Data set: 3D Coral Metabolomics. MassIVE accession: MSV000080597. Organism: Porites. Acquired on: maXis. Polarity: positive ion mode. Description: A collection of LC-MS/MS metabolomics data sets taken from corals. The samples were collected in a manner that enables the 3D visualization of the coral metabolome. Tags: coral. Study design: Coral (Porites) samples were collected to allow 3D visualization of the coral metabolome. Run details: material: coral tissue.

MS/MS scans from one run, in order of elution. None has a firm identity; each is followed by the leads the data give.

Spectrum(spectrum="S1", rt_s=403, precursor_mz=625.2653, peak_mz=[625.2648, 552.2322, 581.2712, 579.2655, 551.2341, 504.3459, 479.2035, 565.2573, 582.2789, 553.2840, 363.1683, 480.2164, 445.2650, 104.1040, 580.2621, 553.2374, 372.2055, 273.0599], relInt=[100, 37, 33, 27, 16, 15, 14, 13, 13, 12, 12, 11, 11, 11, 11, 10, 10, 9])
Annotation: Ion formula probably C35H37N4O7+. (p = 0.84).
Peak formulas, by exact mass: 273.0599: C12H9N4O4+ | 372.2055: C24H26N3O+ | 445.2650: C32H33N2+ | 479.2035: C28H31O7+ | 553.2840: C33H37N4O4+ | 581.2712: C34H37N4O5+ | 625.2648: precursor

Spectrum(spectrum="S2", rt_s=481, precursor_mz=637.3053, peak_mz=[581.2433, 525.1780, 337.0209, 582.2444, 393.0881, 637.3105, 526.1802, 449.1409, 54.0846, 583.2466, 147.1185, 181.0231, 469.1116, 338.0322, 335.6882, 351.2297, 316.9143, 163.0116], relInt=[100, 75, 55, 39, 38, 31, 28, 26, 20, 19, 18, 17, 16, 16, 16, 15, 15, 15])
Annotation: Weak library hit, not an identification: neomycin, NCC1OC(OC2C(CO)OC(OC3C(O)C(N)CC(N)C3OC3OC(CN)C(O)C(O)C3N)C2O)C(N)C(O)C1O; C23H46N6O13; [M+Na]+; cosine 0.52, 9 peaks. Precursor loses C4H8 to 581.2433.

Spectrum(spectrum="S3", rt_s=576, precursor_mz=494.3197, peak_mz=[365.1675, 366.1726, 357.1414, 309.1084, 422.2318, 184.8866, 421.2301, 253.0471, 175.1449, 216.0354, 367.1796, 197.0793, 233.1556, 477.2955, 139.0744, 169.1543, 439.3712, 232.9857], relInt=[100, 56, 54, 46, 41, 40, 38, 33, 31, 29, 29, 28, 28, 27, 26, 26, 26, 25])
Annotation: Precursor loses NH3 to 477.2955.

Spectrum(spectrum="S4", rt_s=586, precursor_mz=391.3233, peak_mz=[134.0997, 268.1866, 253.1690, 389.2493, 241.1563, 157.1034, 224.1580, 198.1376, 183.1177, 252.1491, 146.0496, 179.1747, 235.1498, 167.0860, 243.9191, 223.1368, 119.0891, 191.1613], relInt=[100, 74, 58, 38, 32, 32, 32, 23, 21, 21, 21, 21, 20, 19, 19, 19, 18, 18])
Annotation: Unknown.

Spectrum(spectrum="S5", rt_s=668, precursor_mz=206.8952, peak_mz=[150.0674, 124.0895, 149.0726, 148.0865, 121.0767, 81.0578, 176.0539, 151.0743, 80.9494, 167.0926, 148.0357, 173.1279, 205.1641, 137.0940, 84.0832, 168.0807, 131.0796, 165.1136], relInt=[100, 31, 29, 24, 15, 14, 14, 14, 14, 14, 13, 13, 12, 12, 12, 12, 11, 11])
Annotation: Ion formula probably C5HBrKN2+. Some main peaks are unassigned, so the spectrum may be mixed.

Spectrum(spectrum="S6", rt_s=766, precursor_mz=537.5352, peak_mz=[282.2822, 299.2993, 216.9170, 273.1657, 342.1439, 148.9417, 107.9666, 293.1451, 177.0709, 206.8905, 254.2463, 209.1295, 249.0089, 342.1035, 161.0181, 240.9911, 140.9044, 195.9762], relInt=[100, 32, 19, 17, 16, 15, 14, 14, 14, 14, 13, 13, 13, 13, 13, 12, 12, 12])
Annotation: Ion formula probably C34H69N2O2+. Some main peaks are unassigned, so the spectrum may be mixed.

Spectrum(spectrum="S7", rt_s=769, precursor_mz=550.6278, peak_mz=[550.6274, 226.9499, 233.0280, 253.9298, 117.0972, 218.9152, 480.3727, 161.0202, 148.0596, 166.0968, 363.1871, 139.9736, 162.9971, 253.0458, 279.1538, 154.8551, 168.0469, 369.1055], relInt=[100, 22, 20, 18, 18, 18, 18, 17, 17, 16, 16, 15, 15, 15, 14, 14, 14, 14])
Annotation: Ion formula probably C38H80N+. Some main peaks are unassigned, so the spectrum may be mixed.
